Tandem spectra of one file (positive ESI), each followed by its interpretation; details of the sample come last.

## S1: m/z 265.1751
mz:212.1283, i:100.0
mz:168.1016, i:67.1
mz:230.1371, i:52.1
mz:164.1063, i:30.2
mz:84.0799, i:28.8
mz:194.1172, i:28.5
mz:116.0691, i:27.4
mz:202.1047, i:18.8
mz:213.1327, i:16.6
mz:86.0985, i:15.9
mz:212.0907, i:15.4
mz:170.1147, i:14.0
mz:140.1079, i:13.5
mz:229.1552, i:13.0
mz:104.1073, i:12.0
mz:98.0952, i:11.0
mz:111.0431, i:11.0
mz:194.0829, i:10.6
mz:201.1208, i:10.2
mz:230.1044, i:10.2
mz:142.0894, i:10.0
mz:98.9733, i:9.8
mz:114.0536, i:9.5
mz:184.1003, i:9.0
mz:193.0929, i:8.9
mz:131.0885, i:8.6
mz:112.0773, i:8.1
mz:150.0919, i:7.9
Neutral losses: H2O + NH3 to 230.1371. By mass alone: 104.1073 C5H14NO+. Formula: undetermined. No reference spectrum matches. Retention 0.2 min.

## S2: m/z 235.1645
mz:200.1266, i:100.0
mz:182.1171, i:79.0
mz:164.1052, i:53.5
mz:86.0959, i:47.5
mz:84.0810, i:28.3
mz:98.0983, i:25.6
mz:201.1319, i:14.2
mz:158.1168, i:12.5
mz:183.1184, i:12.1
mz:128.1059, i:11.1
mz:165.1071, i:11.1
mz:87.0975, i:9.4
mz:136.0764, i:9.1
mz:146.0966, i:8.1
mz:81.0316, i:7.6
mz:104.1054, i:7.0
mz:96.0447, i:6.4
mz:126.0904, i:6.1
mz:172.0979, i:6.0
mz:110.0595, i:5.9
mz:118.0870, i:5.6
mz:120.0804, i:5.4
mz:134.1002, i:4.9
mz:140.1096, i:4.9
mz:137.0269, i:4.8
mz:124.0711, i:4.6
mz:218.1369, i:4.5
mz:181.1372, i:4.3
Tentative composition C10H23N2O4+. The call may need more than this one scan. Retention 0.3 min.

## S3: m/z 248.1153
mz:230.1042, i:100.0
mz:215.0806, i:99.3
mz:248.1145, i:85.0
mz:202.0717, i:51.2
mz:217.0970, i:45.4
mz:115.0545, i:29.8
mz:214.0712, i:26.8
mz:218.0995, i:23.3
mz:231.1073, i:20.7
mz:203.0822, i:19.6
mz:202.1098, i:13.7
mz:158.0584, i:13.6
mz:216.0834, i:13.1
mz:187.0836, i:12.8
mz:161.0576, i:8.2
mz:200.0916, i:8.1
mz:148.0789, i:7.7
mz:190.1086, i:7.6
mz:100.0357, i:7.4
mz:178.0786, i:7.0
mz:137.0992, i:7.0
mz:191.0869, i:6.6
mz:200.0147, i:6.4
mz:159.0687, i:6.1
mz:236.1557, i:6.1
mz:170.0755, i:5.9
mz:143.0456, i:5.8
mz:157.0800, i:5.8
Neutral losses: H2O to 230.1042, CH2O2 to 202.1098. By mass alone: 115.0545 C9H7+. Formula: undetermined. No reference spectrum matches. Retention 0.9 min.

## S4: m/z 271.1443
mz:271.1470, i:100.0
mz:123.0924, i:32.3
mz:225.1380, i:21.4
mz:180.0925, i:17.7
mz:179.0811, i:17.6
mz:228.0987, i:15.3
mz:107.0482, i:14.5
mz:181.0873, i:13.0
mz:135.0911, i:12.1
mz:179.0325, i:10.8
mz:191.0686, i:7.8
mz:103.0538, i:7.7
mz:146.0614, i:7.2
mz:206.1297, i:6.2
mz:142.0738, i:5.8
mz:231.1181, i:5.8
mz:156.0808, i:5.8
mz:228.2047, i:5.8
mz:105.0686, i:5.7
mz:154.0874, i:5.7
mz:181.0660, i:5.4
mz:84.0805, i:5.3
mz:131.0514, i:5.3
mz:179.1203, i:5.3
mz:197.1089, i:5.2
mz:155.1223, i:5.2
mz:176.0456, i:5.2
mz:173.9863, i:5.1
Neutral losses: CH2O2 to 225.1380. By mass alone: 156.0808 C11H10N+, 135.0911 C8H11N2+, 103.0538 C8H7+, 84.0805 C5H10N+. Formula: undetermined. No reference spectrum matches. Retention 2.9 min.

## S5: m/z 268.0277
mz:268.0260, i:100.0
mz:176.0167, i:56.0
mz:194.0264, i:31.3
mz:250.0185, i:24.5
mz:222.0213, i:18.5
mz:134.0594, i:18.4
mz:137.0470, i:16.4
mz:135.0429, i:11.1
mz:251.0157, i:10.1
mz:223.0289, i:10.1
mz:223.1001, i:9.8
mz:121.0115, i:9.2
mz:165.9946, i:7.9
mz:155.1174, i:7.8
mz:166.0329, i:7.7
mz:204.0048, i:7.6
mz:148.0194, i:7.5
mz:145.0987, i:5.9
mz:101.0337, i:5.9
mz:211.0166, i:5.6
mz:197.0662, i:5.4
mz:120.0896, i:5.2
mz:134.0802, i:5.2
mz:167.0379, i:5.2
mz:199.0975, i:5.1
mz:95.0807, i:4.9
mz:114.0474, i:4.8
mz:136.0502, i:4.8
Tentative composition C11H10NO5S+. Retention 3.0 min.
Assigned peaks: 268.0260 C11H10NO5S+ (precursor) | 223.0289 C10H9NO3S+• | 222.0213 C10H8NO3S+ (loss of CH2O2) | 194.0264 C9H8NO2S+ (loss of C2H2O3) | 176.0167 C9H6NOS+ (loss of C2H4O4) | 165.9946 C7H4NO2S+ | 137.0470 C7H7NO2+• | 135.0429 C8H7O2+ | 134.0594 C8H8NO+

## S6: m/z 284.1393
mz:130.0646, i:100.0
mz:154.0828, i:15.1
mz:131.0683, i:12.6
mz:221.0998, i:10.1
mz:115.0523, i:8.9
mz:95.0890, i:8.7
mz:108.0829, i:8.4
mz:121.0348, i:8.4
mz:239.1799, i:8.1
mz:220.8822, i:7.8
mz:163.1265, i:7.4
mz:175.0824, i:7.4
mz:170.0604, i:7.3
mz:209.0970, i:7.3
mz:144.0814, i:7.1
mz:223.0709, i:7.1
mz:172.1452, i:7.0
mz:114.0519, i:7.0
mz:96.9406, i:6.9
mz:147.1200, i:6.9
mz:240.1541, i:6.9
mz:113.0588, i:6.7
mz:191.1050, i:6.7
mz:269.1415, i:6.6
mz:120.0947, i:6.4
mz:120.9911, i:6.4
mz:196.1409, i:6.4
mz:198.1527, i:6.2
Likely formula C16H17N3O2 ([M+H]+, ion C16H18N3O2+). Retention 3.3 min.
Assigned peaks: 170.0604 C11H8NO+ | 144.0814 C10H10N+ | 130.0646 C9H8N+ | 113.0588 C6H9O2+
Chance of each structure for C16H17N3O2 [M+H]+: cyclo(L-Trp-L-Pro), O=C1NC(Cc2c[nH]c3ccccc23)C(=O)N2CCCC12 0.10 | CC=C1NC(=O)C(Cc2c[nH]c3ccccc23)N(C)C1=O 0.05 | not listed 0.85

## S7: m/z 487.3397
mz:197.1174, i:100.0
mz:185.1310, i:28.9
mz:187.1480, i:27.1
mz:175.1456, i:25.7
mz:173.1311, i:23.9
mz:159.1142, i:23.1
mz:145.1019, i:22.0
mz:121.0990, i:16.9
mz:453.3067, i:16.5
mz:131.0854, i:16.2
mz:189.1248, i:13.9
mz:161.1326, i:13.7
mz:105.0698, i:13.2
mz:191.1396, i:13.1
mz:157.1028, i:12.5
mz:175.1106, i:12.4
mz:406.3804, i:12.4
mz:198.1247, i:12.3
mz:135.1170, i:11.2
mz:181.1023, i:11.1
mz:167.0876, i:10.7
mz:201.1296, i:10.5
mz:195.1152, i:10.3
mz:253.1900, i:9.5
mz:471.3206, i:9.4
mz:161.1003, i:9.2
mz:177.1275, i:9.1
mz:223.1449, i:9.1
By mass alone: 161.1326 C12H17+, 135.1170 C10H15+, 131.0854 C10H11+, 105.0698 C8H9+. Formula: undetermined. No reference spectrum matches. Retention 4.4 min.

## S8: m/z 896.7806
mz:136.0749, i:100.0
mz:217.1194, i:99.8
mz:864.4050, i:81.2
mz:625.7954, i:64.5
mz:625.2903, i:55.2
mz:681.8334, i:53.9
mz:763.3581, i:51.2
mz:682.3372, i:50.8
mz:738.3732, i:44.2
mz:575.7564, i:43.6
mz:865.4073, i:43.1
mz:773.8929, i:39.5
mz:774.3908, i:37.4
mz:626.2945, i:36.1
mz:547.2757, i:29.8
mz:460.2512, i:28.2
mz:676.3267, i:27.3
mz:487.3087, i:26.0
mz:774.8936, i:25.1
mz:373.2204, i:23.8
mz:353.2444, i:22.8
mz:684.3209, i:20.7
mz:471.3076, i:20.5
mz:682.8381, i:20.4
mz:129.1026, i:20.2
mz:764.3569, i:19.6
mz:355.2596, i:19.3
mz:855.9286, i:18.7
By mass alone: 129.1026 C6H13N2O+. Formula: undetermined. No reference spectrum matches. Retention 4.8 min.

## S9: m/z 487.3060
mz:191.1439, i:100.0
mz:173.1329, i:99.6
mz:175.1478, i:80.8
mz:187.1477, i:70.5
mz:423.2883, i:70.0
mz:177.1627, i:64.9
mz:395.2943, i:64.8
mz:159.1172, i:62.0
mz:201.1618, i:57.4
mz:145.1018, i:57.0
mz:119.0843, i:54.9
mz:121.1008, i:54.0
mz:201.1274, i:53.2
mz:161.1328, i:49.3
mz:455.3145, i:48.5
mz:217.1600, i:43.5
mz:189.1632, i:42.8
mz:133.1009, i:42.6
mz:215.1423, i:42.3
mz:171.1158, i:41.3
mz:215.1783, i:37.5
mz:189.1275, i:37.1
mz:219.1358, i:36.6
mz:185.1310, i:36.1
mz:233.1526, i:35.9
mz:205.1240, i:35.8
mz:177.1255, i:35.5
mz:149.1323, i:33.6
Composition C29H43O6+; not identified further. Retention 5.6 min.
Assigned peaks: 423.2883 C28H39O3+ (loss of CH2O2 + H2O) | 395.2943 C27H39O2+ (loss of C2H4O4) | 233.1526 C15H21O2+ | 215.1783 C16H23+ | 215.1423 C15H19O+ | 201.1274 C14H17O+ | 189.1632 C14H21+ | 189.1275 C13H17O+ | 187.1477 C14H19+ | 177.1627 C13H21+ | 175.1478 C13H19+ | 173.1329 C13H17+ | 171.1158 C13H15+ | 161.1328 C12H17+ | 159.1172 C12H15+ | 149.1323 C11H17+ | 145.1018 C11H13+ | 133.1009 C10H13+ | 121.1008 C9H13+

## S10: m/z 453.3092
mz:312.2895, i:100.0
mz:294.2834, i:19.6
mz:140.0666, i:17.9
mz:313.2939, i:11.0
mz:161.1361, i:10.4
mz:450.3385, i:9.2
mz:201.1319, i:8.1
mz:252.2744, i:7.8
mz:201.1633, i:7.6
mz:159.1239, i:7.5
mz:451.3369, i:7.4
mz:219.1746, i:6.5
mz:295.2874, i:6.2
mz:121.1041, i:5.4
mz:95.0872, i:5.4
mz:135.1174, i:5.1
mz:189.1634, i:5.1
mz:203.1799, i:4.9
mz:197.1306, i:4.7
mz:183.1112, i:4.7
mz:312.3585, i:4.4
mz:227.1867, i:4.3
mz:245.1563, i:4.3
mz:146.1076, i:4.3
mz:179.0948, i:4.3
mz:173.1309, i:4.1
Tentatively the lipid PE-Cer 19:0;O2 (C21H45N2O6P, [M+H]+). Retention 5.8 min.
Assigned peaks: 312.2895 C19H38NO2+ | 219.1746 C15H23O+ | 203.1799 C15H23+ | 201.1633 C15H21+ | 197.1306 C8H22O3P+ | 189.1634 C14H21+ | 135.1174 C10H15+

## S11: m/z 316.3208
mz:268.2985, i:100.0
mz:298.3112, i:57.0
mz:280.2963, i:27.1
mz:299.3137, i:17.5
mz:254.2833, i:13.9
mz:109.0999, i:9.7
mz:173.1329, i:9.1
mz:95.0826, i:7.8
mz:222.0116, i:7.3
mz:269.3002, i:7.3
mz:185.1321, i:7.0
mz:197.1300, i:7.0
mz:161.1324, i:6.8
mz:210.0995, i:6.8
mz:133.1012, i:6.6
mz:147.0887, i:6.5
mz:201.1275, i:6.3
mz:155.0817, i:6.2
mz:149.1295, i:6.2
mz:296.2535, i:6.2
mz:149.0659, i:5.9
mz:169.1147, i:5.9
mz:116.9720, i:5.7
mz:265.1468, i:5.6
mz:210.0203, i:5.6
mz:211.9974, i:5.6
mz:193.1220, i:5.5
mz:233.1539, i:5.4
Likely formula C19H41NO2 ([M+H]+, ion C19H42NO2+). Retention 6.3 min.
Assigned peaks: 298.3112 C19H40NO+ (loss of H2O) | 268.2985 C18H38N+ (loss of CH4O2) | 254.2833 C17H36N+ (loss of C2H6O2)

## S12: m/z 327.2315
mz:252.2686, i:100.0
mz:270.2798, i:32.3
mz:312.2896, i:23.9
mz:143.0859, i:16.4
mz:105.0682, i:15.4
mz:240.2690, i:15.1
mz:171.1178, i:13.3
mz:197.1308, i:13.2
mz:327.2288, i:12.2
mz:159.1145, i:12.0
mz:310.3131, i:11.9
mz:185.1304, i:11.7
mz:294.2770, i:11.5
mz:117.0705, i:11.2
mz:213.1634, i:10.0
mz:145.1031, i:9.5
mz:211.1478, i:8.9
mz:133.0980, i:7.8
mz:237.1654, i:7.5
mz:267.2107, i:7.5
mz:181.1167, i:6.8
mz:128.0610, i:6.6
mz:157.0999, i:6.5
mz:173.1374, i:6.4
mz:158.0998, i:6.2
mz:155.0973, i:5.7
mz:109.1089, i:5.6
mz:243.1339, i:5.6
Tentative composition C22H31O2+. Some main peaks are unassigned, so the spectrum may be mixed. Retention 6.7 min.

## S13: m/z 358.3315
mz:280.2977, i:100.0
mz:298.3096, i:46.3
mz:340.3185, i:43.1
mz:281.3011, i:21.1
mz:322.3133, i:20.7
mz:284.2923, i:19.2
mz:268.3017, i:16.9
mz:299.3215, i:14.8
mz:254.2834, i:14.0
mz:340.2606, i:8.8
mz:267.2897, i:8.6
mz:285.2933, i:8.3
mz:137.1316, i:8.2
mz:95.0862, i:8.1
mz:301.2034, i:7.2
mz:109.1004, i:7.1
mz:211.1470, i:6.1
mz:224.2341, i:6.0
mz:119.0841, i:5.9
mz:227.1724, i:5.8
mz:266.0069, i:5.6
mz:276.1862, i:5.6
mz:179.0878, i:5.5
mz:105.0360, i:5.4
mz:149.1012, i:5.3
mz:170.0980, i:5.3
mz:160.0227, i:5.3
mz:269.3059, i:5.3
Composition C21H44NO3+; not identified further. Retention 7.5 min.

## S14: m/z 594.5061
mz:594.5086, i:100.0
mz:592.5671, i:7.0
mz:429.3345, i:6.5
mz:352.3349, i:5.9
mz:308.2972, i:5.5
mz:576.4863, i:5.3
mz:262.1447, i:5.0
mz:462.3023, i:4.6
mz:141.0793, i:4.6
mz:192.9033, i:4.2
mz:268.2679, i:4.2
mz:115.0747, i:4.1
Composition C34H69NNaO5+; not identified further. This ion alone may not settle the call. Retention 9.8 min.

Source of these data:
Organism or sample type: Mus musculus
Instrument: impact
Study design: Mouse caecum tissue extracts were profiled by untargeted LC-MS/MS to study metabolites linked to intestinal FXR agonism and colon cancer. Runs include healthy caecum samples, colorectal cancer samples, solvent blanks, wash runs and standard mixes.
Material: caecum tissue
Extract: methanol-water (1:1)
Health: healthy
Method: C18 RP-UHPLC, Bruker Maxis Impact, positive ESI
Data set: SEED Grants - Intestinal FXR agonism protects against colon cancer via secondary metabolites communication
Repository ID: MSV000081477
